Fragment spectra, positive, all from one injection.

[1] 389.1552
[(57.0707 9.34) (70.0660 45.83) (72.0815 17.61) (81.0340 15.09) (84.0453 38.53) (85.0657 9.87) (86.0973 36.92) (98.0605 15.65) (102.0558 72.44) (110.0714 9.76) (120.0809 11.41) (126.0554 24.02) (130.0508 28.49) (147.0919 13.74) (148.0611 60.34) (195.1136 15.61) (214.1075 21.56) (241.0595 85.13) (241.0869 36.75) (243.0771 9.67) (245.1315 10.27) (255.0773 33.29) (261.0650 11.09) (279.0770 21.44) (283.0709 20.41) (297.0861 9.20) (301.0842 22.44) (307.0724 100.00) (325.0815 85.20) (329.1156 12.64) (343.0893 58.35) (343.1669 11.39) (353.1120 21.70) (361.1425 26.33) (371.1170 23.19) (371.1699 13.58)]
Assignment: Likely formula C16H24N2O9 ([M+H]+, ion C16H25N2O9+). Class: Carboxylic acids and derivatives. Observed at 8.9 min.
Peak assignments: 57.0707 C4H9+; 70.0660 C4H8N+; 72.0815 C4H10N+; 81.0340 C5H5O+; 84.0453 C4H6NO+; 85.0657 C5H9O+; 86.0973 C5H12N+; 98.0605 C5H8NO+; 102.0558 C4H8NO2+; 120.0809 C8H10N+; 126.0554 C6H8NO2+; 130.0508 C5H8NO3+; 147.0919 C9H11N2+; 148.0611 C5H10NO4+; 195.1136 C10H15N2O2+ loss of C6H10O7; 214.1075 C10H16NO4+ loss of C6H9NO5; 241.0595 C10H11NO6+•; 241.0869 C15H13O3+ loss of CH12N2O6; 243.0771 C13H11N2O3+ loss of C3H14O6; 255.0773 C14H11N2O3+ loss of C2H14O6; 261.0650 C13H11NO5+•; 283.0709 C12H13NO7+•; 301.0842 C15H13N2O5+ loss of CH12O4; 325.0815 C14H15NO8+•; 353.1120 C16H19NO8+•

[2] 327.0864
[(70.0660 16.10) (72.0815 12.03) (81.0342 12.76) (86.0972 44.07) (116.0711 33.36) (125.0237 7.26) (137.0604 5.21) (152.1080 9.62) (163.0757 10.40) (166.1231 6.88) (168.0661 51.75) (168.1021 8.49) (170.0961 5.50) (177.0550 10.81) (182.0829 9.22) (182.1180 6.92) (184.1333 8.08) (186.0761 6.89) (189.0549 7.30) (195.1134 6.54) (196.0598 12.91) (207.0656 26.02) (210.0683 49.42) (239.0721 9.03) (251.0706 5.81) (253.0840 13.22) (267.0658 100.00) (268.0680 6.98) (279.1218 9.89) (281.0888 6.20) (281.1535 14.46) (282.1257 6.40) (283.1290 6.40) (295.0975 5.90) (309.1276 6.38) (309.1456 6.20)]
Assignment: Neutral losses: C2H4O2 to 267.0658. Small ions: 168.0661 C8H10NO3+, 166.1231 C10H16NO+, 152.1080 C9H14NO+, 137.0604 C8H9O2+, 125.0237 C6H5O3+, 116.0711 C5H10NO2+, 86.0972 C5H12N+, 81.0342 C5H5O+, 72.0815 C4H10N+. Often a marker: 86.0972 (leucine or isoleucine immonium); isomers are possible. No confident formula. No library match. Observed at 8.8 min.

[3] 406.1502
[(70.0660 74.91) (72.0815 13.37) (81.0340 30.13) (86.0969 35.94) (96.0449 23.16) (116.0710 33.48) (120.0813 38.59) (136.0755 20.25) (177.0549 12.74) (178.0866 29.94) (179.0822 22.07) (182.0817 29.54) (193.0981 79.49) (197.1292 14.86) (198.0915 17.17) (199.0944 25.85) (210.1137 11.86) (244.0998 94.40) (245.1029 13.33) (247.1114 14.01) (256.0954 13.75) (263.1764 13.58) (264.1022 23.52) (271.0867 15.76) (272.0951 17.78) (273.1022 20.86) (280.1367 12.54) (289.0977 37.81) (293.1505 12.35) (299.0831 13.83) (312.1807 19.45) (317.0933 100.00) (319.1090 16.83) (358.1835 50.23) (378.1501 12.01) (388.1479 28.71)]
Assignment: Neutral losses: C6H10O5 to 244.0998. Small ions: 120.0813 C8H10N+, 116.0710 C5H10NO2+, 96.0449 C5H6NO+, 86.0969 C5H12N+, 81.0340 C5H5O+, 72.0815 C4H10N+. Often a marker: 120.0813 (phenylalanine immonium), 86.0969 (leucine or isoleucine immonium); isomers are possible. No confident formula. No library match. Observed at 8.8 min.

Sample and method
Source given for the study: cereal vinegar sediment (food)
Acquired on: Q Exactive HF-X
Study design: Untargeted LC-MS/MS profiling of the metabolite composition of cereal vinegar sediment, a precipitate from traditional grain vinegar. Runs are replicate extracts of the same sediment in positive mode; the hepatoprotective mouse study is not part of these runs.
Method: positive mode, HSS T3, Q Exactive HF-X
Material: cereal vinegar sediment
Extract: 80% methanol
Project: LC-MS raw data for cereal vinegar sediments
